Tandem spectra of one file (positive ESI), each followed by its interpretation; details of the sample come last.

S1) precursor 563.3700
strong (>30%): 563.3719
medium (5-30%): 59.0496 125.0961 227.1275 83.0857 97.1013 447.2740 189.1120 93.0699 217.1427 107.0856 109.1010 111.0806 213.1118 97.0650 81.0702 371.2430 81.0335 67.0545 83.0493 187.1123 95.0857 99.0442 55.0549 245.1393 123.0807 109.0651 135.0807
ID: Low-mass fragments fit 109.1010 C8H13+, 107.0856 C8H11+, 97.1013 C7H13+, 95.0857 C7H11+, 93.0699 C7H9+, 83.0857 C6H11+, 81.0702 C6H9+, 67.0545 C5H7+, 59.0496 C3H7O+, 55.0549 C4H7+. Ranked ion formulas (unconfirmed): C31H51N2O7+ 0.16. RT = 3.3 min

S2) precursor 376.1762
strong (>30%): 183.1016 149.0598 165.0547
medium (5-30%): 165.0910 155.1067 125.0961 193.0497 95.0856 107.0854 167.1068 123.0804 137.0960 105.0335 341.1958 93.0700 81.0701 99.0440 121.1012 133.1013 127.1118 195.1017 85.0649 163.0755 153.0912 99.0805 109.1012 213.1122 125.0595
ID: Tentative composition C20H26NO6+. A better scan would help confirm this. RT = 3.3 min.
Peak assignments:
213.1122: C11H17O4+
195.1017: C11H15O3+
193.0497: C10H9O4+
183.1016: C10H15O3+
167.1068: C10H15O2+
165.0910: C10H13O2+
165.0547: C9H9O3+
163.0755: C10H11O2+
155.1067: C9H15O2+
153.0912: C9H13O2+
149.0598: C9H9O2+
137.0960: C9H13O+
133.1013: C10H13+
127.1118: C8H15O+
125.0961: C8H13O+
125.0595: C7H9O2+
123.0804: C8H11O+
121.1012: C9H13+
109.1012: C8H13+
107.0854: C8H11+
105.0335: C7H5O+
99.0805: C6H11O+
99.0440: C5H7O2+
95.0856: C7H11+
93.0700: C7H9+
85.0649: C5H9O+
81.0701: C6H9+

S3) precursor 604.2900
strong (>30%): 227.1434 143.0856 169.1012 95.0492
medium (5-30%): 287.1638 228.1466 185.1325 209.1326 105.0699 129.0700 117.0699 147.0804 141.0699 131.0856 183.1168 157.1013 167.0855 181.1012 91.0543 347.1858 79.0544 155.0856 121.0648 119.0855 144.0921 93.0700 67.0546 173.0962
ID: Low-mass fragments fit 169.1012 C13H13+, 157.1013 C12H13+, 155.0856 C12H11+, 143.0856 C11H11+, 141.0699 C11H9+, 131.0856 C10H11+, 129.0700 C10H9+, 119.0855 C9H11+, 117.0699 C9H9+, 105.0699 C8H9+, 93.0700 C7H9+, 91.0543 C7H7+, 79.0544 C6H7+, 67.0546 C5H7+. Ranked ion formulas (unconfirmed): C35H42NO8+ 0.14. RT = 3.3 min

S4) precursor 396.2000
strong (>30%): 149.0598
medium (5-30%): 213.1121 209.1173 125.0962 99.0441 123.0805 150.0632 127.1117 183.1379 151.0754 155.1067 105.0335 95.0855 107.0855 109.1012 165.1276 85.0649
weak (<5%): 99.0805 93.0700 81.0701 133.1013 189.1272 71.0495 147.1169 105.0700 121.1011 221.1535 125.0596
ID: Ion C20H30NO7+, likely [M+NH4]+ of C20H26O7; structure open. A better scan would help confirm this. RT = 3.3 min.
Peak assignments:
221.1535: C14H21O2+
213.1121: C11H17O4+
209.1173: C12H17O3+
189.1272: C13H17O+
183.1379: C11H19O2+
165.1276: C11H17O+
155.1067: C9H15O2+
151.0754: C9H11O2+
149.0598: C9H9O2+
147.1169: C11H15+
133.1013: C10H13+
127.1117: C8H15O+
125.0962: C8H13O+
125.0596: C7H9O2+
123.0805: C8H11O+
121.1011: C9H13+
109.1012: C8H13+
107.0855: C8H11+
105.0700: C8H9+
105.0335: C7H5O+
99.0805: C6H11O+
99.0441: C5H7O2+
95.0855: C7H11+
93.0700: C7H9+
85.0649: C5H9O+
81.0701: C6H9+
71.0495: C4H7O+

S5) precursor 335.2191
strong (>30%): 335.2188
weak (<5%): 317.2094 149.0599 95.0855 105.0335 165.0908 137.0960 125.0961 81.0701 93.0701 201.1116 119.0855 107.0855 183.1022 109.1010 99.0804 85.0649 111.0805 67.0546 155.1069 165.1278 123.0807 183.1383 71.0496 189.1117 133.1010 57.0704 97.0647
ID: Losses from the precursor: H2O to 317.2094. Ranked ion formulas (unconfirmed): C15H31N2O6+ 0.63; C18H32NaO4+ 0.24. If right, neutral C15H30N2O6, [M+H]+. Under C15H31N2O6+: main product ions: 317.2094 C15H29N2O5+, 201.1116 C10H17O4+, 189.1117 C9H17O4+, 183.1383 C11H19O2+, 183.1022 C10H15O3+, 165.1278 C11H17O+, 165.0908 C10H13O2+, 155.1069 C9H15O2+, 149.0599 C9H9O2+, 137.0960 C9H13O+, 133.1010 C10H13+, 125.0961 C8H13O+, 123.0807 C8H11O+, 119.0855 C9H11+, 111.0805 C7H11O+, 109.1010 C8H13+, 107.0855 C8H11+, 105.0335 C7H5O+, 99.0804 C6H11O+, 97.0647 C6H9O+, 95.0855 C7H11+, 93.0701 C7H9+, 85.0649 C5H9O+, 81.0701 C6H9+, 71.0496 C4H7O+, 67.0546 C5H7+, 57.0704 C4H9+. RT = 3.3 min

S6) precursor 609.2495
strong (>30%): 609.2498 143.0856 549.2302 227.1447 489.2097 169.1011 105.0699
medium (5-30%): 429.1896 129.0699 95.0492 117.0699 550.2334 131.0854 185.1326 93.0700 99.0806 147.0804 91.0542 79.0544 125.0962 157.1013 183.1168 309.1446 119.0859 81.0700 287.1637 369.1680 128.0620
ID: Ion C28H42NaO13+, likely [M+Na]+ of C28H42O13; structure open. RT = 3.4 min.
Peak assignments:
609.2498: precursor
549.2302: C26H38NaO11+
429.1896: C22H30NaO7+
369.1680: C20H26NaO5+
309.1446: C18H22NaO3+
227.1447: C16H19O+
185.1326: C14H17+
183.1168: C14H15+
169.1011: C13H13+
157.1013: C12H13+
147.0804: C10H11O+
143.0856: C11H11+
131.0854: C10H11+
129.0699: C10H9+
128.0620: C10H8+•
125.0962: C8H13O+
119.0859: C9H11+
117.0699: C9H9+
105.0699: C8H9+
99.0806: C6H11O+
95.0492: C6H7O+
93.0700: C7H9+
91.0542: C7H7+
81.0700: C6H9+
79.0544: C6H7+

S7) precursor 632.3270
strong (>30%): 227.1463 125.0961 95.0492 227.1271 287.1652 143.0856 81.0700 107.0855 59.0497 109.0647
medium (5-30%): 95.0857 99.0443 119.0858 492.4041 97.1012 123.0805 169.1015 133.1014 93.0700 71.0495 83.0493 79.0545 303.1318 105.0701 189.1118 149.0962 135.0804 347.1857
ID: Tentative composition C30H50NO13+. A better scan would help confirm this. RT = 3.4 min.
Peak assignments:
347.1857: C20H27O5+
303.1318: C13H21NO7+•
287.1652: C18H23O3+
227.1271: C12H19O4+
189.1118: C9H17O4+
169.1015: C13H13+
149.0962: C10H13O+
143.0856: C11H11+
135.0804: C9H11O+
133.1014: C10H13+
125.0961: C8H13O+
123.0805: C8H11O+
119.0858: C9H11+
109.0647: C7H9O+
107.0855: C8H11+
105.0701: C8H9+
99.0443: C5H7O2+
97.1012: C7H13+
95.0857: C7H11+
95.0492: C6H7O+
93.0700: C7H9+
83.0493: C5H7O+
81.0700: C6H9+
79.0545: C6H7+
71.0495: C4H7O+
59.0497: C3H7O+

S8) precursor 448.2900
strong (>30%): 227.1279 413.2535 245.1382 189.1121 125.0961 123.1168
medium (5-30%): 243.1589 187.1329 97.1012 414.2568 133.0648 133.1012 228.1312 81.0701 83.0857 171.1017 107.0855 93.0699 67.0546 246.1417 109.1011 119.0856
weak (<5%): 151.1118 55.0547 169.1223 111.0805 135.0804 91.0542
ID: Tentative composition C22H42NO8+. RT = 3.4 min.
Peak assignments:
413.2535: C22H37O7+
245.1382: C12H21O5+
243.1589: C13H23O4+
227.1279: C12H19O4+
189.1121: C9H17O4+
187.1329: C10H19O3+
171.1017: C9H15O3+
169.1223: C10H17O2+
151.1118: C10H15O+
135.0804: C9H11O+
133.1012: C10H13+
133.0648: C9H9O+
125.0961: C8H13O+
123.1168: C9H15+
119.0856: C9H11+
111.0805: C7H11O+
109.1011: C8H13+
107.0855: C8H11+
97.1012: C7H13+
93.0699: C7H9+
91.0542: C7H7+
83.0857: C6H11+
81.0701: C6H9+
67.0546: C5H7+
55.0547: C4H7+

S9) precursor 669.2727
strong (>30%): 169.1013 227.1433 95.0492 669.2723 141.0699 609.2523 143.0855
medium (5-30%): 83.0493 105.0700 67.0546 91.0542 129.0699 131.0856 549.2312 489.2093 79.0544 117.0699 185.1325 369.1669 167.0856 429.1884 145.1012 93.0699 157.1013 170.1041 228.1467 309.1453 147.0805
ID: Ion C30H46NaO15+, likely [M+Na]+ of C30H46O15; structure open. Another ion of the same compound would help confirm this. RT = 3.4 min.
Peak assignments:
669.2723: precursor
609.2523: C28H42NaO13+
489.2093: C24H34NaO9+
429.1884: C22H30NaO7+
369.1669: C20H26NaO5+
309.1453: C18H22NaO3+
227.1433: C16H19O+
185.1325: C14H17+
169.1013: C13H13+
167.0856: C13H11+
157.1013: C12H13+
147.0805: C10H11O+
145.1012: C11H13+
143.0855: C11H11+
141.0699: C11H9+
131.0856: C10H11+
129.0699: C10H9+
117.0699: C9H9+
105.0700: C8H9+
95.0492: C6H7O+
93.0699: C7H9+
91.0542: C7H7+
83.0493: C5H7O+
79.0544: C6H7+
67.0546: C5H7+

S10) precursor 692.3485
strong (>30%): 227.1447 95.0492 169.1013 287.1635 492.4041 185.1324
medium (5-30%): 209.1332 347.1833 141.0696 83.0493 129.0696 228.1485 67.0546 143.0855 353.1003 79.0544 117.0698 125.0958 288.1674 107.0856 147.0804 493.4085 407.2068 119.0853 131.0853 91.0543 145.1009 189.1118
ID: Low-mass fragments fit 169.1013 C13H13+, 145.1009 C11H13+, 143.0855 C11H11+, 141.0696 C11H9+, 131.0853 C10H11+, 129.0696 C10H9+, 119.0853 C9H11+, 117.0698 C9H9+, 107.0856 C8H11+, 91.0543 C7H7+, 79.0544 C6H7+, 67.0546 C5H7+. RT = 3.4 min

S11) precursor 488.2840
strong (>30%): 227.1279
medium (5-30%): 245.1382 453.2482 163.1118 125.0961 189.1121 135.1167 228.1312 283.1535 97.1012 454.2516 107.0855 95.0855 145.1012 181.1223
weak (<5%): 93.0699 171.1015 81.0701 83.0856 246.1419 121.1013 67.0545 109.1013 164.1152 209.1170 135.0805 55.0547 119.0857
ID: Tentative composition C24H42NO9+. Another ion of the same compound would help confirm this. RT = 3.4 min.
Peak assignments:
453.2482: C24H37O8+
283.1535: C15H23O5+
245.1382: C12H21O5+
227.1279: C12H19O4+
189.1121: C9H17O4+
181.1223: C11H17O2+
171.1015: C9H15O3+
163.1118: C11H15O+
145.1012: C11H13+
135.1167: C10H15+
125.0961: C8H13O+
107.0855: C8H11+
97.1012: C7H13+
95.0855: C7H11+
93.0699: C7H9+
83.0856: C6H11+
81.0701: C6H9+

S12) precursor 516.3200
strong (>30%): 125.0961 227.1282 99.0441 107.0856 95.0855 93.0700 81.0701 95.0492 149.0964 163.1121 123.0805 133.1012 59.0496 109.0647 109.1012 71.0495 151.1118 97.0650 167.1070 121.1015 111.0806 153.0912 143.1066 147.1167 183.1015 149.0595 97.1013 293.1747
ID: Tentative composition C26H46NO9+. RT = 3.4 min.
Candidates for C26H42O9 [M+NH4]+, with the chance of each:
Pseudomonic acid D, CC(=CC(=O)OCCCCC=CCCC(=O)O)CC1OCC(CC2OC2C(C)C(C)O)C(O)C1O 0.43
something else 0.57
Peak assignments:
293.1747: C17H25O4+
227.1282: C12H19O4+
183.1015: C10H15O3+
167.1070: C10H15O2+
163.1121: C11H15O+
153.0912: C9H13O2+
151.1118: C10H15O+
149.0964: C10H13O+
149.0595: C9H9O2+
147.1167: C11H15+
143.1066: C8H15O2+
133.1012: C10H13+
125.0961: C8H13O+
123.0805: C8H11O+
121.1015: C9H13+
111.0806: C7H11O+
109.1012: C8H13+
109.0647: C7H9O+
107.0856: C8H11+
99.0441: C5H7O2+
97.1013: C7H13+
97.0650: C6H9O+
95.0855: C7H11+
95.0492: C6H7O+
93.0700: C7H9+
81.0701: C6H9+
71.0495: C4H7O+
59.0496: C3H7O+

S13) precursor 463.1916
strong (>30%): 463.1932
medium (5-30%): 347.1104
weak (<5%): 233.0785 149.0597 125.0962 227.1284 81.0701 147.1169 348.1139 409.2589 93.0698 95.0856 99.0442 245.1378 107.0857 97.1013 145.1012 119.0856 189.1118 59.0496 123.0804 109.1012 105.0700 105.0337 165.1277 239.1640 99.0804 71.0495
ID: Tentative composition C22H32NaO9+. A better scan would help confirm this. RT = 3.4 min.
Peak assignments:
463.1932: precursor
347.1104: C16H20NaO7+
239.1640: C14H23O3+
233.0785: C11H14NaO4+
227.1284: C12H19O4+
189.1118: C9H17O4+
165.1277: C11H17O+
149.0597: C9H9O2+
147.1169: C11H15+
145.1012: C11H13+
125.0962: C8H13O+
123.0804: C8H11O+
119.0856: C9H11+
109.1012: C8H13+
107.0857: C8H11+
105.0700: C8H9+
105.0337: C7H5O+
99.0804: C6H11O+
99.0442: C5H7O2+
97.1013: C7H13+
95.0856: C7H11+
93.0698: C7H9+
81.0701: C6H9+
71.0495: C4H7O+
59.0496: C3H7O+

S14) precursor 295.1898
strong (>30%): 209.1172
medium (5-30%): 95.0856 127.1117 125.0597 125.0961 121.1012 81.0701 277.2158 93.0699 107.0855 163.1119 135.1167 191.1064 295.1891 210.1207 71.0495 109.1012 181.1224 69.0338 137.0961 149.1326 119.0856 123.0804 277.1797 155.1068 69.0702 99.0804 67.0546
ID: Ion C17H27O4+, likely [M+H]+ of C17H26O4; structure open. RT = 3.4 min.
Peak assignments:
295.1891: precursor
277.1797: C17H25O3+
209.1172: C12H17O3+
191.1064: C12H15O2+
181.1224: C11H17O2+
163.1119: C11H15O+
155.1068: C9H15O2+
149.1326: C11H17+
137.0961: C9H13O+
135.1167: C10H15+
127.1117: C8H15O+
125.0961: C8H13O+
125.0597: C7H9O2+
123.0804: C8H11O+
121.1012: C9H13+
119.0856: C9H11+
109.1012: C8H13+
107.0855: C8H11+
99.0804: C6H11O+
95.0856: C7H11+
93.0699: C7H9+
81.0701: C6H9+
71.0495: C4H7O+
69.0702: C5H9+
69.0338: C4H5O+
67.0546: C5H7+

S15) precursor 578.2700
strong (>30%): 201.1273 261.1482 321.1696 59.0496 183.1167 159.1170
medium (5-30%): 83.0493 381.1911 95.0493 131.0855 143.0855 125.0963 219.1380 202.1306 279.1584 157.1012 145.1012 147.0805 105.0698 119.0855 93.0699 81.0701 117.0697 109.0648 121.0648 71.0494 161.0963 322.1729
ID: Low-mass fragments fit 159.1170 C12H15+, 157.1012 C12H13+, 145.1012 C11H13+, 143.0855 C11H11+, 131.0855 C10H11+, 119.0855 C9H11+, 117.0697 C9H9+, 105.0698 C8H9+, 93.0699 C7H9+, 81.0701 C6H9+, 59.0496 C3H7O+. RT = 3.4 min

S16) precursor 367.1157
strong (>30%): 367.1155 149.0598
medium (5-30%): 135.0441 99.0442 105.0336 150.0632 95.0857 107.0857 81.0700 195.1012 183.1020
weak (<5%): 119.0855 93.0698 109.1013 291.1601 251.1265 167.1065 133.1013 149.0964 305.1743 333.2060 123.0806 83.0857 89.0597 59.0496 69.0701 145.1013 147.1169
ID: Tentative composition C19H20NaO6+. A better scan would help confirm this. RT = 3.4 min.
Peak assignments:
367.1155: precursor
195.1012: C11H15O3+
183.1020: C10H15O3+
167.1065: C10H15O2+
149.0964: C10H13O+
149.0598: C9H9O2+
147.1169: C11H15+
145.1013: C11H13+
135.0441: C8H7O2+
133.1013: C10H13+
123.0806: C8H11O+
119.0855: C9H11+
109.1013: C8H13+
107.0857: C8H11+
105.0336: C7H5O+
99.0442: C5H7O2+
95.0857: C7H11+
93.0698: C7H9+
89.0597: C4H9O2+
83.0857: C6H11+
81.0700: C6H9+
69.0701: C5H9+
59.0496: C3H7O+

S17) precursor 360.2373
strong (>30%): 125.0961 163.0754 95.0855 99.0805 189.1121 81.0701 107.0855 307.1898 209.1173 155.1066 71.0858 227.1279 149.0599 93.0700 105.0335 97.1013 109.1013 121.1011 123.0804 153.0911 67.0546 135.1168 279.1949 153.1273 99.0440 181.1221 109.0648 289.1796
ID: A weak lead: FA 18:3;O4, C18H30O6, [M+NH4]+. RT = 3.4 min.
Peak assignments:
307.1898: C18H27O4+
289.1796: C18H25O3+
279.1949: C17H27O3+
227.1279: C12H19O4+
189.1121: C9H17O4+
181.1221: C11H17O2+
163.0754: C10H11O2+
155.1066: C9H15O2+
153.1273: C10H17O+
153.0911: C9H13O2+
149.0599: C9H9O2+
135.1168: C10H15+
125.0961: C8H13O+
123.0804: C8H11O+
121.1011: C9H13+
109.1013: C8H13+
109.0648: C7H9O+
107.0855: C8H11+
105.0335: C7H5O+
99.0805: C6H11O+
99.0440: C5H7O2+
97.1013: C7H13+
95.0855: C7H11+
93.0700: C7H9+
81.0701: C6H9+
71.0858: C5H11+
67.0546: C5H7+

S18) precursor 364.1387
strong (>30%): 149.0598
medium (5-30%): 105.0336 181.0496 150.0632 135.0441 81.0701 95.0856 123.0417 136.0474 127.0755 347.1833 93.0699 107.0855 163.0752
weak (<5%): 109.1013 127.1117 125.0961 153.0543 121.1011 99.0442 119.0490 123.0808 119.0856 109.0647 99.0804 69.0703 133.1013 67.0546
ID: Ion C18H22NO7+, likely [M+NH4]+ of C18H18O7; structure open. RT = 3.4 min.
Peak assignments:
181.0496: C9H9O4+
163.0752: C10H11O2+
153.0543: C8H9O3+
149.0598: C9H9O2+
135.0441: C8H7O2+
127.1117: C8H15O+
127.0755: C7H11O2+
125.0961: C8H13O+
121.1011: C9H13+
119.0490: C8H7O+
109.1013: C8H13+
107.0855: C8H11+
105.0336: C7H5O+
99.0442: C5H7O2+
95.0856: C7H11+
93.0699: C7H9+
81.0701: C6H9+

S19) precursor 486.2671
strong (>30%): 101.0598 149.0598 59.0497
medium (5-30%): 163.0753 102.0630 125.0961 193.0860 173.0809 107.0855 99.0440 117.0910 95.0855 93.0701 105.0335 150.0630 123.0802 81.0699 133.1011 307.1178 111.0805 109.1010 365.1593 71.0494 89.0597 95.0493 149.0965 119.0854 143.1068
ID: Low-mass fragments fit 133.1011 C10H13+, 119.0854 C9H11+, 109.1010 C8H13+, 107.0855 C8H11+, 95.0855 C7H11+, 93.0701 C7H9+, 89.0597 C4H9O2+, 81.0699 C6H9+, 59.0497 C3H7O+. RT = 3.4 min

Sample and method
Species: Homo sapiens
Acquired on: Q Exactive
Study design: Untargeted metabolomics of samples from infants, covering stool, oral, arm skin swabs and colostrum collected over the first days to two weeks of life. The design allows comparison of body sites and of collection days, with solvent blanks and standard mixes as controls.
This injection: time: day 2; method: C18 reverse phase, positive ESI, Q Exactive; material: oral cavity swab; extract: ethanol-water (9:1)
